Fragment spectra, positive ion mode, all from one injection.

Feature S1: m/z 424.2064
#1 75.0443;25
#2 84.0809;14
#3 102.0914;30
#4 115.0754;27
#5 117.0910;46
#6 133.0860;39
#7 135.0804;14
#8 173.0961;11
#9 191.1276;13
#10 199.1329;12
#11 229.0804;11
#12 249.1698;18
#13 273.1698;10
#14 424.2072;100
Best ion formula, uncertain: C23H33ClNO4+. What was isolated is the M+2 isotope of that ion. (p = 0.68). Retention 445 s.

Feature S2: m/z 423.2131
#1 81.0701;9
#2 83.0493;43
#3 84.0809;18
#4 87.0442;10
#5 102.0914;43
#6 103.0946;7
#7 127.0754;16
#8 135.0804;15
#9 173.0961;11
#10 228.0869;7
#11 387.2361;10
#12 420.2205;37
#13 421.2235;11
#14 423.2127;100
C23H33ClNO4+; most likely C23H32ClNO4 as [M+H]+. No structure assigned. Likely class: Benzene and substituted derivatives. What was isolated is the M+1 isotope of that ion. (p = 0.89). Retention 445 s.

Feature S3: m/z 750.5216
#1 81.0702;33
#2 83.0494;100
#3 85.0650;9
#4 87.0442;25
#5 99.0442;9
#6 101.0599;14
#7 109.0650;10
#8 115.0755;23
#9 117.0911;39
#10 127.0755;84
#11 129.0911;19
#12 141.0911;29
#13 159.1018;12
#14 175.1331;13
Fragments with one fitting formula: 159.1018 C8H15O3+, 141.0911 C8H13O2+, 129.0911 C7H13O2+, 127.0755 C7H11O2+, 117.0911 C6H13O2+, 115.0755 C6H11O2+, 109.0650 C7H9O+, 101.0599 C5H9O2+, 99.0442 C5H7O2+, 87.0442 C4H7O2+, 85.0650 C5H9O+, 83.0494 C5H7O+, 81.0702 C6H9+. Ranked ion formulas (unconfirmed): C48H68N3O4+ (97% of fragment height). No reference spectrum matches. Retention 446 s.

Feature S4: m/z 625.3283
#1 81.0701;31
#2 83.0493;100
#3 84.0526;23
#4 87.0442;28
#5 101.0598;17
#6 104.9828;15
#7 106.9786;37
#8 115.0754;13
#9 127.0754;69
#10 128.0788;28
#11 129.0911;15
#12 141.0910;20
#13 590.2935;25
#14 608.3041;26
Fragments with one fitting formula: 141.0910 C8H13O2+, 129.0911 C7H13O2+, 127.0754 C7H11O2+, 115.0754 C6H11O2+, 101.0598 C5H9O2+, 87.0442 C4H7O2+, 83.0493 C5H7O+, 81.0701 C6H9+. No confident formula. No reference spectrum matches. Retention 447 s.

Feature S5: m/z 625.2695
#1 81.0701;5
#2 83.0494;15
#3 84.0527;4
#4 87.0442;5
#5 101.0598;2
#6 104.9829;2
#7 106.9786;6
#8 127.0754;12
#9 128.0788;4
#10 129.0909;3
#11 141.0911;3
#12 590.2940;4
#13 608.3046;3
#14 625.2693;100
Fragments with one fitting formula: 141.0911 C8H13O2+, 129.0909 C7H13O2+, 127.0754 C7H11O2+, 101.0598 C5H9O2+, 87.0442 C4H7O2+, 83.0494 C5H7O+, 81.0701 C6H9+. No confident formula. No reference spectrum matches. Retention 448 s.

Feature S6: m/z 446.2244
#1 89.0056;8 C3H5OS+
#2 99.0804;6 C6H11O+
#3 104.9827;76
#4 115.0754;32 C6H11O2+
#5 117.0910;100 C6H13O2+
#6 161.0089;13
#7 163.0246;7
#8 173.1172;15 C9H17O3+
#9 175.1328;25 C9H19O3+
#10 179.0194;15
#11 237.0613;10 C9H17O3S2+
#12 251.1852;10 C12H27O5+
#13 411.1869;77 C18H35O6S2+ loss of H2O + NH3
#14 429.1972;15 C18H37O7S2+ loss of NH3
Best ion formula, uncertain: C18H40NO7S2+. (p = 0.79). Retention 450 s.

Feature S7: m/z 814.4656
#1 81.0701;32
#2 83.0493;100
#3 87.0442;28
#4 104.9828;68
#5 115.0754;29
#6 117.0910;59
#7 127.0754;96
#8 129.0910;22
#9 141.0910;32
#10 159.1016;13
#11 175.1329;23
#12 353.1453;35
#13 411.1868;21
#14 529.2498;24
Fragments with one fitting formula: 159.1016 C8H15O3+, 141.0910 C8H13O2+, 129.0910 C7H13O2+, 127.0754 C7H11O2+, 117.0910 C6H13O2+, 115.0754 C6H11O2+, 87.0442 C4H7O2+, 83.0493 C5H7O+, 81.0701 C6H9+. No confident formula. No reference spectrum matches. Retention 451 s.

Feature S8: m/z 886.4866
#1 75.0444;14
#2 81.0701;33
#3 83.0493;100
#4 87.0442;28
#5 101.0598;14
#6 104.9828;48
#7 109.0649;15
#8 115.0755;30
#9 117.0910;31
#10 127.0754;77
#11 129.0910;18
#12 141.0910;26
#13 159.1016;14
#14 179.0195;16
Fragments with one fitting formula: 159.1016 C8H15O3+, 141.0910 C8H13O2+, 129.0910 C7H13O2+, 127.0754 C7H11O2+, 117.0910 C6H13O2+, 115.0755 C6H11O2+, 109.0649 C7H9O+, 101.0598 C5H9O2+, 87.0442 C4H7O2+, 83.0493 C5H7O+, 81.0701 C6H9+, 75.0444 C3H7O2+. No confident formula. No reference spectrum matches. Retention 451 s.

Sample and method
Source given for the study: environmental samples
MS platform: Q Exactive
Preparation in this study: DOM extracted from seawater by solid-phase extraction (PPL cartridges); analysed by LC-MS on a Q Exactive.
Setting: coral reef
Method: Q Exactive LC-MS
Extract: solid-phase extraction (PPL)
Material: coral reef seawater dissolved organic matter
Study: DOM - Curacao Coral Reef
